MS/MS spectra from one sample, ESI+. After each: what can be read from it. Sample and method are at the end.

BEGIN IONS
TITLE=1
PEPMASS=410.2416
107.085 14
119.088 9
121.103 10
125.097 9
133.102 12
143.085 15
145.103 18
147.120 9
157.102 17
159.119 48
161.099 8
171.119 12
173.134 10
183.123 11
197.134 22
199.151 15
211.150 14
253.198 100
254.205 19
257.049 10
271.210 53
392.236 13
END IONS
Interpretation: Ion formula probably C22H36NO4S+. This scan alone may not settle the call. (p = 0.87). tR 4.1 min.
Annotated peaks: m/z 211.150 C16H19+ | m/z 197.134 C15H17+ | m/z 183.123 C11H19S+ | m/z 173.134 C13H17+ | m/z 161.099 C8H17OS+ | m/z 159.119 C12H15+ | m/z 157.102 C12H13+ | m/z 147.120 C8H19S+ | m/z 143.085 C11H11+ | m/z 133.102 C10H13+ | m/z 125.097 C8H13O+ | m/z 121.103 C9H13+ | m/z 119.088 C9H11+ | m/z 107.085 C8H11+

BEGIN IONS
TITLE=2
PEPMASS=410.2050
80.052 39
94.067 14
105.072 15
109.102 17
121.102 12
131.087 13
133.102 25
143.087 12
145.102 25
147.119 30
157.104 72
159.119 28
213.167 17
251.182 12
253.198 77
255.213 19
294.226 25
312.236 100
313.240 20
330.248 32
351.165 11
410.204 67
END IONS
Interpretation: Ranked ion formulas (unconfirmed): C21H32NO5S+, score 0.10. Neutral losses: SO3 to 330.248. Fragments with one fitting formula: 121.102 C9H13+, 109.102 C8H13+, 94.067 C6H8N+, 80.052 C5H6N+. tR 3.5 min.

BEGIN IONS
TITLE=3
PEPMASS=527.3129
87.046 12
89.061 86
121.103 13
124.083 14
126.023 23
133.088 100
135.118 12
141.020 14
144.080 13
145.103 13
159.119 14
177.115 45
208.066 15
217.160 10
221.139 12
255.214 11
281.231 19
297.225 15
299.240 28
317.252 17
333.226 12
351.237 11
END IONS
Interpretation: Ion formula probably C24H47O12+. This scan alone may not settle the call. (p = 0.75). tR 4.0 min.
Annotated peaks: m/z 351.237 C17H35O7+ | m/z 333.226 C17H33O6+ | m/z 317.252 C21H33O2+ | m/z 299.240 C21H31O+ | m/z 281.231 C21H29+ | m/z 255.214 C19H27+ | m/z 221.139 C10H21O5+ | m/z 217.160 C15H21O+ | m/z 177.115 C8H17O4+ | m/z 159.119 C12H15+ | m/z 145.103 C11H13+ | m/z 141.020 C6H5O4+ | m/z 135.118 C10H15+ | m/z 133.088 C6H13O3+ | m/z 121.103 C9H13+ | m/z 89.061 C4H9O2+ | m/z 87.046 C4H7O2+

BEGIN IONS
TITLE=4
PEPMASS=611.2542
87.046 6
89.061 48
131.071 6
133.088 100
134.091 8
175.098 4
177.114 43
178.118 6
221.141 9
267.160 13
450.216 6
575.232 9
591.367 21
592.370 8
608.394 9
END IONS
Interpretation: Fragments with one fitting formula: 89.061 C4H9O2+, 87.046 C4H7O2+. Possible markers: 89.061 (polyethylene glycol unit). tR 3.4 min.

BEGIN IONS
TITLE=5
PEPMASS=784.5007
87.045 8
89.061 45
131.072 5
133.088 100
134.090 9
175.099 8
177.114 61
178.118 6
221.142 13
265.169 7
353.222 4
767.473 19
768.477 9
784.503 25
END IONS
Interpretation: Likely HO-PEG17-OH, OCCOCCOCCOCCOCCOCCOCCOCCOCCOCCOCCOCCOCCOCCOCCOCCOCCO (C34H70O18, [M+NH4]+). Class: Organooxygen compounds. (p = 0.79). tR 3.7 min.
Annotated peaks: m/z 784.503 C34H74NO18+ precursor | m/z 767.473 C34H71O18+ loss of NH3 | m/z 177.114 C8H17O4+ from *CCOCCOCCOCCO | m/z 175.099 C8H15O4+ | m/z 133.088 C6H13O3+ from *CCOCCOCCO | m/z 131.072 C6H11O3+ | m/z 89.061 C4H9O2+ from *CCOCCO | m/z 87.045 C4H7O2+
Chance of each structure for C34H70O18 [M+NH4]+: 79% HO-PEG17-OH, OCCOCCOCCOCCOCCOCCOCCOCCOCCOCCOCCOCCOCCOCCOCCOCCOCCO | 21% something else

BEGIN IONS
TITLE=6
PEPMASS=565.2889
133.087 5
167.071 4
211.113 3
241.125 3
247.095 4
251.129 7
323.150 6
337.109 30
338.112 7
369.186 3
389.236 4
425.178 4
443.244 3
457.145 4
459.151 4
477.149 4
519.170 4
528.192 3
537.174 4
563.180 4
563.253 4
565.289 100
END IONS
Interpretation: Ion C24H46NaO13+, likely [M+Na]+ of C24H46O13; structure open. This ion alone may not settle the call. (p = 0.81). tR 3.2 min.
Annotated peaks: m/z 565.289 C24H46NaO13+ precursor | m/z 369.186 C17H30NaO7+ | m/z 337.109 C11H22NaO10+ | m/z 241.125 C16H17O2+ | m/z 133.087 C6H13O3+

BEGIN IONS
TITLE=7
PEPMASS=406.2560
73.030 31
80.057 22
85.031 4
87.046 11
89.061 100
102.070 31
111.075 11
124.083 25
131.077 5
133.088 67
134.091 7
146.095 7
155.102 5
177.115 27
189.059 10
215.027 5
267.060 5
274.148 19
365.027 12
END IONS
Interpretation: Ion formula probably C23H36NO5+. This scan alone may not settle the call. (p = 0.72). tR 3.7 min.
Annotated peaks: m/z 274.148 C16H20NO3+ | m/z 87.046 C4H7O2+ | m/z 73.030 C3H5O2+

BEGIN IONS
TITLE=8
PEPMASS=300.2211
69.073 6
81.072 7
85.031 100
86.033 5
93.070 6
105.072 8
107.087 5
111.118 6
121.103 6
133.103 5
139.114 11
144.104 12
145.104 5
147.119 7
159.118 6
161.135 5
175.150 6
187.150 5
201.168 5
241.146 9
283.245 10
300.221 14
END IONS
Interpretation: Ion formula probably C16H30NO4+. This scan alone may not settle the call. (p = 0.84). tR 4.1 min.
Annotated peaks: m/z 300.221 C16H30NO4+ precursor | m/z 241.146 C13H21O4+ loss of C3H9N | m/z 187.150 C14H19+ | m/z 175.150 C13H19+ | m/z 161.135 C12H17+ | m/z 159.118 C12H15+ | m/z 147.119 C11H15+ | m/z 144.104 C7H14NO2+ | m/z 139.114 C9H15O+ | m/z 133.103 C10H13+ | m/z 121.103 C9H13+ | m/z 111.118 C8H15+ | m/z 107.087 C8H11+ | m/z 105.072 C8H9+ | m/z 93.070 C7H9+ | m/z 85.031 C4H5O2+ | m/z 81.072 C6H9+

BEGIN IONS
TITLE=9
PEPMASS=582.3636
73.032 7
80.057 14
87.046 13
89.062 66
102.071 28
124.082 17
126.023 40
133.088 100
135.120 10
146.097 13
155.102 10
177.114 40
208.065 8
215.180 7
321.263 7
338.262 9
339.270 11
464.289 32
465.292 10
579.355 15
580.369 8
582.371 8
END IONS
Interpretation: Ion formula probably C38H48NO4+. This ion alone may not settle the call. (p = 0.55). tR 4.1 min.
Annotated peaks: m/z 339.270 C24H35O+ | m/z 321.263 C24H33+ | m/z 215.180 C16H23+ | m/z 146.097 C10H12N+ | m/z 87.046 C4H7O2+

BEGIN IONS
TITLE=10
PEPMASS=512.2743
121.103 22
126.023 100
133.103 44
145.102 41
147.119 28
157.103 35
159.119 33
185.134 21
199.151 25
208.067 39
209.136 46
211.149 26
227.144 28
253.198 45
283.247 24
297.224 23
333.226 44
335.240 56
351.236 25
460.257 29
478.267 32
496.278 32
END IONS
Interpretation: The ion is C26H42NO7S+. This scan alone may not settle the call. (p = 0.97). tR 4.0 min.
Annotated peaks: m/z 227.144 C16H19O+ | m/z 211.149 C16H19+ | m/z 208.067 C7H14NO4S+ | m/z 185.134 C14H17+ | m/z 159.119 C12H15+ | m/z 157.103 C12H13+ | m/z 147.119 C11H15+ | m/z 145.102 C11H13+ | m/z 133.103 C10H13+ | m/z 126.023 C2H8NO3S+ | m/z 121.103 C9H13+

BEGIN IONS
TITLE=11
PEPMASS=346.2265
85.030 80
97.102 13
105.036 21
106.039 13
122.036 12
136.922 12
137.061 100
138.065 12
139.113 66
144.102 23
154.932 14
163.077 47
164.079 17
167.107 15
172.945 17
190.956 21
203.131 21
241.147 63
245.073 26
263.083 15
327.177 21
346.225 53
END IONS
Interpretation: A weak lead: CAR 10:1;O2, C17H31NO6, [M+H]+. This scan alone may not settle the call. (p = 0.64). tR 3.4 min.
Annotated peaks: m/z 346.225 C17H32NO6+ precursor | m/z 241.147 C13H21O4+ | m/z 167.107 C10H15O2+ | m/z 163.077 C10H11O2+ | m/z 144.102 C7H14NO2+ | m/z 139.113 C9H15O+ | m/z 137.061 C8H9O2+ | m/z 105.036 C7H5O+ | m/z 97.102 C7H13+ | m/z 85.030 C4H5O2+

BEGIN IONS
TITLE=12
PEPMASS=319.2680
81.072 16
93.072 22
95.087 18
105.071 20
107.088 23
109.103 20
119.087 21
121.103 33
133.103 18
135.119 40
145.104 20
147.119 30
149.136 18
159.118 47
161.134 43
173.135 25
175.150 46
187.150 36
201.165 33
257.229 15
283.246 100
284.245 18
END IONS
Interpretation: Tentatively 3alpha-hydroxy-5alpha-pregnan-20-one, CC(=O)C1CCC2C3CCC4CC(O)CCC4(C)C3CCC12C or a related isomer (C21H34O2, [M+H]+). (p = 0.51). tR 4.1 min.
Annotated peaks: m/z 283.246 C21H31+ loss of 2 H2O | m/z 257.229 C19H29+ loss of C2H6O2 | m/z 201.165 C15H21+ | m/z 187.150 C14H19+ | m/z 175.150 C13H19+ | m/z 173.135 C13H17+ | m/z 161.134 C12H17+ | m/z 159.118 C12H15+ | m/z 147.119 C11H15+ | m/z 145.104 C11H13+ | m/z 135.119 C10H15+ | m/z 133.103 C10H13+ | m/z 121.103 C9H13+ | m/z 119.087 C9H11+ | m/z 109.103 C8H13+ | m/z 107.088 C8H11+ | m/z 105.071 C8H9+ | m/z 95.087 C7H11+ | m/z 93.072 C7H9+ | m/z 81.072 C6H9+
Chance of each structure for C21H34O2 [M+H]+: 16% 3alpha-hydroxy-5alpha-pregnan-20-one, CC(=O)C1CCC2C3CCC4CC(O)CCC4(C)C3CCC12C | 6% CC(=O)C1CCC2C3CCC4CC(C)(O)CCC4C3CCC12C | 4% CC(=O)C1CCC2C3CCC4(C)CC(O)CCC4C3CCC12C | 3% CC=C1CCC2C3CCC4CC(O)CCC4(C)C3C(O)CC12C | 71% something else

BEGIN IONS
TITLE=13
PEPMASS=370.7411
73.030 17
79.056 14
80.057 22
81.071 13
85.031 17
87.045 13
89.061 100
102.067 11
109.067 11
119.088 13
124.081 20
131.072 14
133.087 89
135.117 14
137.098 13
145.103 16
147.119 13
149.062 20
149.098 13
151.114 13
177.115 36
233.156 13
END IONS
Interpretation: Fragments with one fitting formula: 151.114 C10H15O+, 109.067 C7H9O+, 89.061 C4H9O2+, 87.045 C4H7O2+, 81.071 C6H9+, 79.056 C6H7+, 73.030 C3H5O2+. Possible markers: 89.061 (polyethylene glycol unit). tR 3.6 min.

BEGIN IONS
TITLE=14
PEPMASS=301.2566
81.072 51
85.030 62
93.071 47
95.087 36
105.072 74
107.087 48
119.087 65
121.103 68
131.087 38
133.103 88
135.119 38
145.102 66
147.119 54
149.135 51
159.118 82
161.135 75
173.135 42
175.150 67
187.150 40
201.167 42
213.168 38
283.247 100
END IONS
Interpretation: The ion is C21H33O+. Class: Steroids and steroid derivatives. (p = 1.00). tR 4.1 min.
Annotated peaks: m/z 201.167 C15H21+ | m/z 187.150 C14H19+ | m/z 175.150 C13H19+ | m/z 173.135 C13H17+ | m/z 161.135 C12H17+ | m/z 159.118 C12H15+ | m/z 149.135 C11H17+ | m/z 147.119 C11H15+ | m/z 145.102 C11H13+ | m/z 135.119 C10H15+ | m/z 133.103 C10H13+ | m/z 131.087 C10H11+ | m/z 121.103 C9H13+ | m/z 119.087 C9H11+ | m/z 107.087 C8H11+ | m/z 105.072 C8H9+ | m/z 95.087 C7H11+ | m/z 93.071 C7H9+ | m/z 81.072 C6H9+

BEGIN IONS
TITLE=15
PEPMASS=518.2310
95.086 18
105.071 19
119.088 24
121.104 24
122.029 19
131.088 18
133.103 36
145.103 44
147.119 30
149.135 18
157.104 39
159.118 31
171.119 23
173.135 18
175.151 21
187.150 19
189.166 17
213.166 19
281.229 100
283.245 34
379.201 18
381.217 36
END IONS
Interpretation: Ion formula probably C24H40NO7S2+. (p = 0.50). tR 3.8 min.
Annotated peaks: m/z 381.217 C18H37O4S2+ | m/z 379.201 C18H35O4S2+ | m/z 187.150 C14H19+ | m/z 159.118 C12H15+ | m/z 147.119 C11H15+ | m/z 145.103 C11H13+ | m/z 133.103 C10H13+ | m/z 122.029 C3H8NO2S+ | m/z 105.071 C8H9+ | m/z 95.086 C7H11+

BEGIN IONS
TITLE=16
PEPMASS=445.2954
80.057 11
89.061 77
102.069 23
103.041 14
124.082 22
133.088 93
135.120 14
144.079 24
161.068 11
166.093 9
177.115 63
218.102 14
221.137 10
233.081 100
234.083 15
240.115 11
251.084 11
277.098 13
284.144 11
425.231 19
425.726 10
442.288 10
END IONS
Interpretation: Fragments with one fitting formula: 89.061 C4H9O2+. Possible markers: 89.061 (polyethylene glycol unit). tR 3.8 min.

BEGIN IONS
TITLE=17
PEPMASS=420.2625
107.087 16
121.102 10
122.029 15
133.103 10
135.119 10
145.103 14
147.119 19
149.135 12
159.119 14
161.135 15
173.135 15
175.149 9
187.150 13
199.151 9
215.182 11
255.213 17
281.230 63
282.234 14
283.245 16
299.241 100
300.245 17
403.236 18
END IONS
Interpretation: Ion C24H38NO3S+, likely [M+H]+ of C24H37NO3S; structure open. (p = 0.90). tR 4.0 min.
Annotated peaks: m/z 403.236 C24H35O3S+ loss of NH3 | m/z 175.149 C13H19+ | m/z 161.135 C12H17+ | m/z 149.135 C11H17+ | m/z 147.119 C11H15+ | m/z 145.103 C11H13+ | m/z 135.119 C10H15+ | m/z 133.103 C10H13+ | m/z 122.029 C3H8NO2S+ | m/z 121.102 C9H13+ | m/z 107.087 C8H11+

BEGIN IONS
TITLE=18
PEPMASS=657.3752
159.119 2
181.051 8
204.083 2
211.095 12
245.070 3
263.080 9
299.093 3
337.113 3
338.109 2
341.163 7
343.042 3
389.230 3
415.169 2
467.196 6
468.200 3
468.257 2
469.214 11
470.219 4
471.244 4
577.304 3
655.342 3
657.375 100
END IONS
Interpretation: [M+Na]+ of C28H58O15; best candidate, uncertain: HO-PEG14-OH, OCCOCCOCCOCCOCCOCCOCCOCCOCCOCCOCCOCCOCCOCCO. This ion alone may not settle the call. (p = 0.65). tR 3.5 min.
Annotated peaks: m/z 657.375 C28H58NaO15+ precursor | m/z 577.304 C24H49O15+ loss of C4H9Na | m/z 471.244 C20H39O12+ | m/z 467.196 C16H35O15+ | m/z 341.163 C17H25O7+ | m/z 263.080 C10H15O8+ | m/z 181.051 C9H9O4+ | m/z 159.119 C12H15+

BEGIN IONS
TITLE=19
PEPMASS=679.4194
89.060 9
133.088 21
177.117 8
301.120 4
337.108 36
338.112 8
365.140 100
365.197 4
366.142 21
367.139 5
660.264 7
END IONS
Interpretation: Ion formula probably C30H63O16+. This scan alone may not settle the call. tR 3.6 min.

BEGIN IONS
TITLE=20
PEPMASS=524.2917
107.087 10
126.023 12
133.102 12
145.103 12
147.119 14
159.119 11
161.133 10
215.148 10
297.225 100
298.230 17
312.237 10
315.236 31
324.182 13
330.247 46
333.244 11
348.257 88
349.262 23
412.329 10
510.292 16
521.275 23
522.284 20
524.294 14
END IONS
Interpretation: Ion formula probably C27H42NO9+. This scan alone may not settle the call. (p = 0.71). tR 3.5 min.
Annotated peaks: m/z 524.294 C27H42NO9+ precursor | m/z 348.257 C21H34NO3+ | m/z 333.244 C21H33O3+ | m/z 330.247 C21H32NO2+ | m/z 324.182 C17H26NO5+ | m/z 315.236 C21H31O2+ | m/z 312.237 C21H30NO+ | m/z 297.225 C21H29O+ | m/z 161.133 C12H17+ | m/z 159.119 C12H15+ | m/z 147.119 C11H15+ | m/z 145.103 C11H13+ | m/z 133.102 C10H13+ | m/z 107.087 C8H11+

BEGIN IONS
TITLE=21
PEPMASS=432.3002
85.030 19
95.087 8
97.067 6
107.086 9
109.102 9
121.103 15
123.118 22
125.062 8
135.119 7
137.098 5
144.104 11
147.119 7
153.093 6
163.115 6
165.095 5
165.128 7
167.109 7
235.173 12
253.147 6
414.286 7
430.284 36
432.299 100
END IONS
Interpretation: Ranked ion formulas (unconfirmed): C22H42NO7+, score 0.72. If right, neutral C22H41NO7, [M+H]+. If C22H42NO7+: fragments: 414.286 C22H40NO6+, 235.173 C15H23O2+, 167.109 C10H15O2+, 165.128 C11H17O+, 153.093 C9H13O2+, 147.119 C11H15+, 144.104 C7H14NO2+, 137.098 C9H13O+, 135.119 C10H15+, 125.062 C7H9O2+, 123.118 C9H15+, 121.103 C9H13+, 109.102 C8H13+, 107.086 C8H11+, 97.067 C6H9O+, 95.087 C7H11+, 85.030 C4H5O2+. tR 3.2 min.

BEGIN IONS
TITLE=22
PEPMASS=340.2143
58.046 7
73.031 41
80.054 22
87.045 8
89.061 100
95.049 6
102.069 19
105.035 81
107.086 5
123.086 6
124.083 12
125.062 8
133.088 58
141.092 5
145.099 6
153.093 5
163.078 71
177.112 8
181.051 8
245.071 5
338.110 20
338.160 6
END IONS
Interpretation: Ranked ion formulas (unconfirmed): C18H30NO5+, score 0.65. If C18H30NO5+: assigned ions: 181.051 C9H9O4+, 163.078 C10H11O2+, 153.093 C9H13O2+, 141.092 C8H13O2+, 107.086 C8H11+, 105.035 C7H5O+, 95.049 C6H7O+, 87.045 C4H7O2+, 73.031 C3H5O2+. tR 3.5 min.

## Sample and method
Species: Homo sapiens
MS platform: maXis
Preparation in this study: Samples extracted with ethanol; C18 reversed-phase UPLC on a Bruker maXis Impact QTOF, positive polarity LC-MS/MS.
Material: feces
Clinical group: healthy late preterm infant
Method: C18 RP-UPLC maXis Impact positive mode
